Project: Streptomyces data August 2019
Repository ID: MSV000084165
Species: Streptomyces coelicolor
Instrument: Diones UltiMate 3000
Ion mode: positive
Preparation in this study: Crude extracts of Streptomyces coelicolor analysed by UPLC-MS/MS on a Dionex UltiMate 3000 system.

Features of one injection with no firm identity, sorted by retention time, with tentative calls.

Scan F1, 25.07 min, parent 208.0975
84.9602 (58), 120.0808 (999, C8H10N+ (C3H4O3 lost)), 136.0754 (152, C8H10NO+ (C3H4O2 lost)), 138.0910 (87, C8H12NO+ (C3H2O2 lost)), 162.0912 (180, C10H12NO+ (CH2O2 lost)), 166.0858 (297, C9H12NO2+ (C2H2O lost)), 190.1217 (149), 208.0973 (40, precursor)
Result: [M+H]+ of C11H13NO3; probably N-acetylphenylalanine, CC(=O)NC(Cc1ccccc1)C(=O)O or a near isomer. Likely class: Carboxylic acids and derivatives.
Chance of each structure for C11H13NO3 [M+H]+: N-acetylphenylalanine, CC(=O)NC(Cc1ccccc1)C(=O)O, p=0.46; not listed, p=0.54

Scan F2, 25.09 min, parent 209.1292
70.0660 (50, C4H8N+ (C7H9NO2 lost)), 93.0451 (47, C5H5N2+ (C6H12O2 lost)), 120.0813 (56, C8H10N+ (C3H7NO2 lost)), 121.0838 (72), 125.0710 (372, C6H9N2O+ (C5H8O lost)), 149.0351 (34), 153.0650 (146, C7H9N2O2+ (C4H8 lost)), 167.0905 (35), 177.0292 (346), 209.1278 (999, precursor)
Result: Best ion formula, uncertain: C11H17N2O2+.

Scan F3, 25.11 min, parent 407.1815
187.9365 (59), 230.1177 (82, C14H16NO2+ (C6H11NO5 lost)), 303.1363 (63), 350.2400 (65), 353.1496 (132, C20H21N2O4+ (3 H2O lost)), 364.7127 (61), 371.1592 (999, C20H23N2O5+ (2 H2O lost)), 389.1690 (465, C20H25N2O6+ (H2O lost))
Result: Likely formula C20H26N2O7 ([M+H]+, ion C20H27N2O7+).

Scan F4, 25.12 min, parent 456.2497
56.8935 (48), 67.0732 (50), 175.0860 (999, C10H11N2O+), 177.0658 (299, C9H9N2O2+), 187.0503 (96, C10H7N2O2+), 201.0656 (200, C11H9N2O2+), 214.9388 (56), 218.0911 (76, C11H12N3O2+), 219.0761 (175, C11H11N2O3+), 226.8239 (59), 303.1679 (70, C17H23N2O3+ (C8H11NO2 lost)), 456.2486 (213, precursor)
Result: Best ion formula, uncertain: C25H34N3O5+.

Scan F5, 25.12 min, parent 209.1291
83.8721 (31), 116.9413 (37), 120.0810 (45, C8H10N+ (C3H7NO2 lost)), 121.0840 (121), 124.0193 (34), 125.0709 (421, C6H9N2O+ (C5H8O lost)), 153.0655 (144, C7H9N2O2+ (C4H8 lost)), 177.0292 (438), 181.1339 (39, C10H17N2O+ (CO lost)), 209.1278 (999, precursor)
Result: Best ion formula, uncertain: C11H17N2O2+.

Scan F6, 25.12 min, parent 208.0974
84.9603 (50), 120.0808 (999, C8H10N+ (C3H4O3 lost)), 136.0757 (176, C8H10NO+ (C3H4O2 lost)), 138.0909 (64, C8H12NO+ (C3H2O2 lost)), 148.0758 (54, C9H10NO+ (C2H4O2 lost)), 162.0911 (149, C10H12NO+ (CH2O2 lost)), 166.0860 (320, C9H12NO2+ (C2H2O lost)), 190.1223 (133), 208.0966 (57, precursor)
Result: [M+H]+ of C11H13NO3; probably N-acetylphenylalanine, CC(=O)NC(Cc1ccccc1)C(=O)O or a near isomer. Likely class: Carboxylic acids and derivatives.
Chance of each structure for C11H13NO3 [M+H]+: N-acetylphenylalanine, CC(=O)NC(Cc1ccccc1)C(=O)O, p=0.45; not listed, p=0.55

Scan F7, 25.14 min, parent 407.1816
65.9159 (56), 88.9556 (51), 111.1201 (66), 167.9603 (59), 301.1179 (69, C16H17N2O4+ (C4H10O3 lost)), 329.1126 (67, C17H17N2O5+ (C3H10O2 lost)), 353.1481 (242, C20H21N2O4+ (3 H2O lost)), 369.1046 (69), 371.1590 (999, C20H23N2O5+ (2 H2O lost)), 389.1707 (477, C20H25N2O6+ (H2O lost)), 407.1800 (94, precursor)
Result: Likely formula C20H26N2O7 ([M+H]+, ion C20H27N2O7+).

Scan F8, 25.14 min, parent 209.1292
70.0659 (51, C4H8N+ (C7H9NO2 lost)), 72.0739 (34), 81.0706 (38, C6H9+ (C5H8N2O2 lost)), 91.8769 (59), 120.0811 (48, C8H10N+ (C3H7NO2 lost)), 121.0845 (114), 125.0709 (546, C6H9N2O+ (C5H8O lost)), 135.1719 (37), 151.8621 (45), 153.0662 (122, C7H9N2O2+ (C4H8 lost)), 163.1238 (38, C10H15N2+ (CH2O2 lost)), 177.0290 (485), 187.1417 (35), 209.1278 (999, precursor)
Result: Best ion formula, uncertain: C11H17N2O2+.

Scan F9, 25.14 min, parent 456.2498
137.0814 (64, C5H13O4+), 175.0862 (999, C10H11N2O+), 177.0655 (409, C9H9N2O2+), 187.0506 (94, C10H7N2O2+), 201.0661 (212, C11H9N2O2+), 219.0761 (144, C11H11N2O3+), 456.2502 (132, precursor)
Result: Best ion formula, uncertain: C25H34N3O5+.

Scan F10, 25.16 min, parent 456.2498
77.0731 (51), 91.8768 (61), 128.1111 (50), 175.0861 (999, C10H11N2O+), 177.0654 (357, C9H9N2O2+), 201.0654 (204, C11H9N2O2+), 207.8108 (63), 218.0910 (105, C11H12N3O2+), 219.0755 (148, C11H11N2O3+), 438.2400 (86, C25H32N3O4+ (H2O lost)), 456.2490 (185, precursor)
Result: Best ion formula, uncertain: C25H34N3O5+.

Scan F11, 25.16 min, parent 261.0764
97.0287 (999, C5H5O2+ (C9H8O3 lost)), 133.0647 (109, C9H9O+ (C5H4O4 lost)), 154.9600 (47), 159.0437 (55, C10H7O2+ (C4H6O3 lost)), 165.0545 (73, C9H9O3+ (C5H4O2 lost)), 177.0543 (175, C10H9O3+ (C4H4O2 lost)), 261.0748 (331, precursor)
Result: Likely formula C14H12O5 ([M+H]+, ion C14H13O5+).

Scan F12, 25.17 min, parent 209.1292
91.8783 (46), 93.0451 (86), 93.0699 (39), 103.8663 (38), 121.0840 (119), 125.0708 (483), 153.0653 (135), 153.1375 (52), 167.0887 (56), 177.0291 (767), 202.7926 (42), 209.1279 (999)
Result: Best ion formula, uncertain: C11H17N2O2+.

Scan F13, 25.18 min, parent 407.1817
202.2184 (43), 303.1319 (48, C16H19N2O4+ (C4H8O3 lost)), 331.1299 (73, C17H19N2O5+ (C3H8O2 lost)), 353.1482 (215, C20H21N2O4+ (3 H2O lost)), 371.1588 (999, C20H23N2O5+ (2 H2O lost)), 389.1693 (521, C20H25N2O6+ (H2O lost)), 407.1830 (45, precursor)
Result: Likely formula C20H26N2O7 ([M+H]+, ion C20H27N2O7+).

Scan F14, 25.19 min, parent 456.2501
94.9358 (48), 175.0863 (999, C10H11N2O+), 177.0658 (310, C9H9N2O2+), 179.0134 (51), 187.0506 (58, C10H7N2O2+), 201.0655 (188, C11H9N2O2+), 214.7597 (53), 218.0916 (114, C11H12N3O2+), 219.0761 (169, C11H11N2O3+), 228.1985 (53), 258.1882 (62), 337.1960 (53), 339.7581 (62), 456.2484 (290, precursor)
Result: Best ion formula, uncertain: C25H34N3O5+.

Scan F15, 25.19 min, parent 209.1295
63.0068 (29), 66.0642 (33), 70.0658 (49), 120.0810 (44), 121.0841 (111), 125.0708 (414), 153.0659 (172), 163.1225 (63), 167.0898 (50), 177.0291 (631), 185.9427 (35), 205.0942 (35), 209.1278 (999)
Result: Best ion formula, uncertain: C11H17N2O2+.

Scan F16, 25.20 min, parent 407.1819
230.1159 (59, C14H16NO2+ (C6H11NO5 lost)), 246.1127 (43, C14H16NO3+ (C6H11NO4 lost)), 255.1725 (43, C18H23O+ (C2H4N2O6 lost)), 258.1120 (54, C15H16NO3+ (C5H11NO4 lost)), 301.1190 (41, C16H17N2O4+ (C4H10O3 lost)), 329.1122 (45, C17H17N2O5+ (C3H10O2 lost)), 331.1245 (49), 353.1498 (111, C20H21N2O4+ (3 H2O lost)), 371.1590 (999, C20H23N2O5+ (2 H2O lost)), 389.1700 (454, C20H25N2O6+ (H2O lost)), 407.1780 (55, precursor)
Result: Likely formula C20H26N2O7 ([M+H]+, ion C20H27N2O7+).

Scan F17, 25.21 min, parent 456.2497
66.0243 (61), 175.0864 (999, C10H11N2O+), 177.0653 (361, C9H9N2O2+), 201.0650 (193, C11H9N2O2+), 219.0755 (230, C11H11N2O3+), 372.3483 (59), 456.2520 (198, precursor)
Result: Best ion formula, uncertain: C25H34N3O5+.

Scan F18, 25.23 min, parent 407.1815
230.1175 (53, C14H16NO2+ (C6H11NO5 lost)), 274.1069 (52, C15H16NO4+ (C5H11NO3 lost)), 303.1345 (45, C16H19N2O4+ (C4H8O3 lost)), 329.1117 (62, C17H17N2O5+ (C3H10O2 lost)), 331.1275 (47, C17H19N2O5+ (C3H8O2 lost)), 353.1480 (168, C20H21N2O4+ (3 H2O lost)), 371.1589 (999, C20H23N2O5+ (2 H2O lost)), 389.1690 (508, C20H25N2O6+ (H2O lost)), 407.1818 (40, precursor)
Result: Likely formula C20H26N2O7 ([M+H]+, ion C20H27N2O7+).

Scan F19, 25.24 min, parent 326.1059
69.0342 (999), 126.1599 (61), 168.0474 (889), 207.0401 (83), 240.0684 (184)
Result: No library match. Candidate ion formulas, none certain: C15H20NO5S+, score 0.21. Small ions: 69.0342 C4H5O+.

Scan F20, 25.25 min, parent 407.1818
67.9358 (43), 224.9195 (45), 258.1114 (58, C15H16NO3+ (C5H11NO4 lost)), 301.1169 (51, C16H17N2O4+ (C4H10O3 lost)), 303.1339 (91, C16H19N2O4+ (C4H8O3 lost)), 331.1272 (64, C17H19N2O5+ (C3H8O2 lost)), 353.1489 (165, C20H21N2O4+ (3 H2O lost)), 371.1587 (999, C20H23N2O5+ (2 H2O lost)), 389.1696 (611, C20H25N2O6+ (H2O lost)), 407.1795 (48, precursor)
Result: Likely formula C20H26N2O7 ([M+H]+, ion C20H27N2O7+).

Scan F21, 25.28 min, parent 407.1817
79.9536 (47), 91.8836 (70), 138.8211 (51), 153.9297 (46), 258.1112 (55, C15H16NO3+ (C5H11NO4 lost)), 353.1478 (218, C20H21N2O4+ (3 H2O lost)), 371.1587 (999, C20H23N2O5+ (2 H2O lost)), 389.1689 (556, C20H25N2O6+ (H2O lost))
Result: Likely formula C20H26N2O7 ([M+H]+, ion C20H27N2O7+).

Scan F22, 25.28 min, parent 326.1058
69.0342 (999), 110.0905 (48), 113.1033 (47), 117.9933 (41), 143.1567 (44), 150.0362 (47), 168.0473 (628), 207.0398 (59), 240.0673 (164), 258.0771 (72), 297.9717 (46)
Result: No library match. Candidate ion formulas, none certain: C15H20NO5S+, score 0.30. Small ions: 69.0342 C4H5O+.

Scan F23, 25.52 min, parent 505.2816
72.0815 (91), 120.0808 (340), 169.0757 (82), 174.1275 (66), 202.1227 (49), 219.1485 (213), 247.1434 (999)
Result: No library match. No formula scored well. Small ions: 174.1275 C12H16N+, 120.0808 C8H10N+, 72.0815 C4H10N+. Often a marker: 120.0808 (phenylalanine immonium); isomers are possible.

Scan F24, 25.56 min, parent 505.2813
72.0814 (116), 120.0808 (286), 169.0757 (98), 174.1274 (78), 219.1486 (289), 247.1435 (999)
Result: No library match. No formula scored well. Small ions: 174.1274 C12H16N+, 120.0808 C8H10N+, 72.0814 C4H10N+. Often a marker: 120.0808 (phenylalanine immonium); isomers are possible.

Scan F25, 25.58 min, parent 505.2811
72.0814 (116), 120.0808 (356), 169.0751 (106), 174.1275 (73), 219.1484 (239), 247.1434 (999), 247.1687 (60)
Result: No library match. No formula scored well. Small ions: 174.1275 C12H16N+, 120.0808 C8H10N+, 72.0814 C4H10N+. Often a marker: 120.0808 (phenylalanine immonium); isomers are possible.

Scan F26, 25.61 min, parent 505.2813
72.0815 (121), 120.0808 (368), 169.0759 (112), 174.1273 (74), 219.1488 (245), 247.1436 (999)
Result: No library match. No formula scored well. Small ions: 120.0808 C8H10N+, 72.0815 C4H10N+. Often a marker: 120.0808 (phenylalanine immonium); isomers are possible.

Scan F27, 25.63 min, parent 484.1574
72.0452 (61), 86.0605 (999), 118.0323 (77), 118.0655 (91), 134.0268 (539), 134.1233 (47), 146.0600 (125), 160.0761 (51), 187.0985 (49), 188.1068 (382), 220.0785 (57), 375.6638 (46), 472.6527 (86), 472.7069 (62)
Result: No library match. No formula scored well. Small ions: 118.0655 C8H8N+, 86.0605 C4H8NO+, 72.0452 C3H6NO+.

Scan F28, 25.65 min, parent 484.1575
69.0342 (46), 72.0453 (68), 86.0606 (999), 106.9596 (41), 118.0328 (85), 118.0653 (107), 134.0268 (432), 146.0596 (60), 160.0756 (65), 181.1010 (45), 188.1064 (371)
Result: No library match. No formula scored well. Small ions: 118.0653 C8H8N+, 86.0606 C4H8NO+, 72.0453 C3H6NO+.

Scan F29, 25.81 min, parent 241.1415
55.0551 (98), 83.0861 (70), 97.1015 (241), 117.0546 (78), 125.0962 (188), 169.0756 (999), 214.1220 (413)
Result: Best ion formula, uncertain: C13H21O4+. Much of the strong signal is not assigned to this ion.
